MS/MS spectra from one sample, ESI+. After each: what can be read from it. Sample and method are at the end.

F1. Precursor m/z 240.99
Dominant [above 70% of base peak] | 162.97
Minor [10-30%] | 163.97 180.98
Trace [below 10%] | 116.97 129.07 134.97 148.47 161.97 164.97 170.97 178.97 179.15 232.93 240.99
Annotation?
Reads as inorganic or metal-containing ion. This scan alone may not settle the call. Retention time: 2.6 min.

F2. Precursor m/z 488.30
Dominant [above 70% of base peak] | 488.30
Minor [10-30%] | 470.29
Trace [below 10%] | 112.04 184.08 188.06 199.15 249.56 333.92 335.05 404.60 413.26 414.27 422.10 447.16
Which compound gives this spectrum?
Ion formula probably C26H43NNaO6+. This scan alone may not settle the call. Retention time: 3.1 min.

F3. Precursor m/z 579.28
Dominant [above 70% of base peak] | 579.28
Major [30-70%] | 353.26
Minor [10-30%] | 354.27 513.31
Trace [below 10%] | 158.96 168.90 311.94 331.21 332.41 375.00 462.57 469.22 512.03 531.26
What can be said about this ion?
Ion formula probably C25H48NaO11S+. This scan alone may not settle the call. Retention time: 5.1 min.

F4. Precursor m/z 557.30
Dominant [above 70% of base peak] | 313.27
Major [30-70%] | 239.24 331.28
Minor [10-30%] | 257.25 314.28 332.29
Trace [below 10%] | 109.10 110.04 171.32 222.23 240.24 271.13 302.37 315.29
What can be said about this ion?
Ion C25H49O11S+, likely [M+H]+ of C25H48O11S; structure open. Likely class: Glycerolipids. This scan alone may not settle the call. Retention time: 5.1 min.

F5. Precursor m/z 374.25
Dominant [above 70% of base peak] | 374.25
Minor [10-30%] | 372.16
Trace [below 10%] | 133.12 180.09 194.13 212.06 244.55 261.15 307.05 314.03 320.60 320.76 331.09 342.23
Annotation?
Ion formula probably C23H36NOS+. This scan alone may not settle the call. Retention time: 5.5 min.

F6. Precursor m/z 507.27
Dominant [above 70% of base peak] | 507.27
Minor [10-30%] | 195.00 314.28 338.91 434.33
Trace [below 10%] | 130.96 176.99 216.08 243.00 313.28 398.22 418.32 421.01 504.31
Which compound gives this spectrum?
Ion formula probably C32H35N4O2+. May be an in-source fragment. Retention time: 5.5 min.

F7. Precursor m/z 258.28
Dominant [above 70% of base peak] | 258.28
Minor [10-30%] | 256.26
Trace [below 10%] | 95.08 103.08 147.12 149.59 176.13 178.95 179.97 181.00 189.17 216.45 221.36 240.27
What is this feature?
Ion formula probably C16H36NO+. This scan alone may not settle the call. Retention time: 5.6 min.

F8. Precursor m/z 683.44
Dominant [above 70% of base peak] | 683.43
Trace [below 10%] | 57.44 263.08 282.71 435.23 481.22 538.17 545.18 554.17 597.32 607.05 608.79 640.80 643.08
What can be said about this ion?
Ion formula probably C35H64NaO11+. This ion alone may not settle the call. Retention time: 6.2 min.

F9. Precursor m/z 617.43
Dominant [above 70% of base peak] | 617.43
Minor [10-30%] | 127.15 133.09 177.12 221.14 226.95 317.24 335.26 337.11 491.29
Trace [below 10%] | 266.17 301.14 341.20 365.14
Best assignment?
Ion formula probably C33H61O10+. This scan alone may not settle the call. Retention time: 6.3 min.

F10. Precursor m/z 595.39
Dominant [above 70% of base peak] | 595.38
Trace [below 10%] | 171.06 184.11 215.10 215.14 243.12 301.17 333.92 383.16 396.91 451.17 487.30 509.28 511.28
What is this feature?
Ion formula probably C31H56NaO9+. This ion alone may not settle the call. Retention time: 6.3 min.

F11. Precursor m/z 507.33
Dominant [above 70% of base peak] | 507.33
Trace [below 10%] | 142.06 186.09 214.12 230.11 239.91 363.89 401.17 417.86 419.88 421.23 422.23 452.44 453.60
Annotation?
Ion formula probably C29H47O7+. This scan alone may not settle the call. Retention time: 6.4 min.

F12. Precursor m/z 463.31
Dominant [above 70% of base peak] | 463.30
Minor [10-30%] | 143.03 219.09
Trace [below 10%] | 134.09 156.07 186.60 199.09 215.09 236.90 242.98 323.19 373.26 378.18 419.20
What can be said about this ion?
Composition C25H44NaO6+; not identified further. This ion alone may not settle the call. Retention time: 6.4 min.

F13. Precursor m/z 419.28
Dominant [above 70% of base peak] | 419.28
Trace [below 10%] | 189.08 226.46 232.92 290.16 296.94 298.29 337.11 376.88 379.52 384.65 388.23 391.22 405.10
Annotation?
Composition C23H40NaO5+; not identified further. This ion alone may not settle the call. Retention time: 6.5 min.

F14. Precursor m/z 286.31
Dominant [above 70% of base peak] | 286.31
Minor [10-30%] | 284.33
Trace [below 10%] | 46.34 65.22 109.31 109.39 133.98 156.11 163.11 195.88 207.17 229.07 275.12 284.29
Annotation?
Ion formula probably C18H40NO+. This scan alone may not settle the call. Retention time: 6.6 min.

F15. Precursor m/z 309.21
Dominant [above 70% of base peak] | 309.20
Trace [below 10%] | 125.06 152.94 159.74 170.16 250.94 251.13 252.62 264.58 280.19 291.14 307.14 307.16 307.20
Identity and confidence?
Composition C16H30NaO4+; not identified further. This scan alone may not settle the call. Retention time: 6.9 min.

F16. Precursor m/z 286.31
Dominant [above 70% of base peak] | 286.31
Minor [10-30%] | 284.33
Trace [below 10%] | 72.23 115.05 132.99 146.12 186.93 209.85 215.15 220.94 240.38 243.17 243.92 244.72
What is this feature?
Composition C18H40NO+; not identified further. This scan alone may not settle the call. Retention time: 7.1 min.

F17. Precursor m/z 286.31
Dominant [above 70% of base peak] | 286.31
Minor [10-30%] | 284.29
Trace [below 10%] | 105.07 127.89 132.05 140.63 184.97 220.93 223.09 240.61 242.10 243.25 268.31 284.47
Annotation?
Ion formula probably C18H40NO+. This scan alone may not settle the call. Retention time: 8.7 min.

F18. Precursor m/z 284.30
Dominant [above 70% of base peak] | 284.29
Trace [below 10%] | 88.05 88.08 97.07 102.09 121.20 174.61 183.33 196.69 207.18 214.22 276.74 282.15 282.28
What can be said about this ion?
Ion formula probably C18H38NO+. This scan alone may not settle the call. Retention time: 8.9 min.

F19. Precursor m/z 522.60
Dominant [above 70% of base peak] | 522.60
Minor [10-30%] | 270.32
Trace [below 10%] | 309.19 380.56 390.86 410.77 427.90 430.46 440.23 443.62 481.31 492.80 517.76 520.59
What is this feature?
Ion formula probably C36H76N+. This scan alone may not settle the call. Retention time: 8.9 min.

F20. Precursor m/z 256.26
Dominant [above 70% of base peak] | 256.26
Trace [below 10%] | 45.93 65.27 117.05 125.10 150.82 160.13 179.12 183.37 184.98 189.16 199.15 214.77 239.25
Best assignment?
Ion formula probably C16H34NO+. This scan alone may not settle the call. Retention time: 9.2 min.

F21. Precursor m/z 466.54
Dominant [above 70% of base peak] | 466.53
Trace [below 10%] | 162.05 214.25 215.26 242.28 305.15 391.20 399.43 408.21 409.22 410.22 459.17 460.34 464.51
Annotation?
Ion formula probably C32H68N+. This scan alone may not settle the call. Retention time: 9.5 min.

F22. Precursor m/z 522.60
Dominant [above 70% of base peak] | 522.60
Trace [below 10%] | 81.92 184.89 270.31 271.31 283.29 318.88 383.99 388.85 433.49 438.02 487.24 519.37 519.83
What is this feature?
Ion formula probably C36H76N+. This scan alone may not settle the call. Retention time: 9.5 min.

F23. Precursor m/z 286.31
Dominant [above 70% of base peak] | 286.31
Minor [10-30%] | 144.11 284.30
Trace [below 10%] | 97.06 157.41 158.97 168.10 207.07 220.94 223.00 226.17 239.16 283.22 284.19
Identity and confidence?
Ion formula probably C18H40NO+. This scan alone may not settle the call. Retention time: 9.7 min.

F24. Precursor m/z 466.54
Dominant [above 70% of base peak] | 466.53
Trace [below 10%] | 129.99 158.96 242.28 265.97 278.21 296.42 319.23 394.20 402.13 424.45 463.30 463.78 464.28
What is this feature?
Ion formula probably C32H68N+. This scan alone may not settle the call. Retention time: 10.0 min.

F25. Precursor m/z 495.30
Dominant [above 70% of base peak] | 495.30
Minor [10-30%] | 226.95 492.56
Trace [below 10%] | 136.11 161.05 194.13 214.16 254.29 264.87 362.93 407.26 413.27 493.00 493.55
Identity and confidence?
Composition C29H45NaO3P+; not identified further. This ion alone may not settle the call. Retention time: 10.1 min.

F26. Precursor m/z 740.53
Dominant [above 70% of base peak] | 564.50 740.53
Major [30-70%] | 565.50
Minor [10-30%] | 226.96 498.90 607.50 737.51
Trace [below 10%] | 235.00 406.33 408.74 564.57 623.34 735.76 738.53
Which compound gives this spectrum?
Tentatively CCCCCCCCCCCCCCCC(O)C(COC1OC(C(=O)O)C(O)C(O)C1O)NC(=O)C(O)CCCCCCCCCCCCC or a related isomer (C39H75NO10, [M+Na]+). Likely class: Sphingolipids. This ion alone may not settle the call. Retention time: 10.2 min.

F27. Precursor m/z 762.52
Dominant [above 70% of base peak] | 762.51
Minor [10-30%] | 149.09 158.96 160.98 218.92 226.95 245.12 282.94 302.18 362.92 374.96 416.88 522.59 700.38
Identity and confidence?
Ion formula probably C38H77KNO11+. This ion alone may not settle the call. Retention time: 10.2 min.

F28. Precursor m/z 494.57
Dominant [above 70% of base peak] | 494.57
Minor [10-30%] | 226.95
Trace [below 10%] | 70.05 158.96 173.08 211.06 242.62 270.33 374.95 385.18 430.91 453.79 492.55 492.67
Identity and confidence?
Ion formula probably C34H72N+. This scan alone may not settle the call. Retention time: 10.4 min.

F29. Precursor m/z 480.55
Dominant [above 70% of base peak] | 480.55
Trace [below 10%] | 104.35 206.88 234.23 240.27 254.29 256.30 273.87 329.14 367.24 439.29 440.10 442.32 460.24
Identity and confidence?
Ion formula probably C33H70N+. This scan alone may not settle the call. Retention time: 10.5 min.

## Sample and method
Organism: Cyanobacteria
Acquired on: maXis
Preparation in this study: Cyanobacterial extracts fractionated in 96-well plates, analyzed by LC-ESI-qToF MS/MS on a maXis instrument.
Method: LC-ESI-qToF MS/MS, maXis
Study: Cyanobacteria
MassIVE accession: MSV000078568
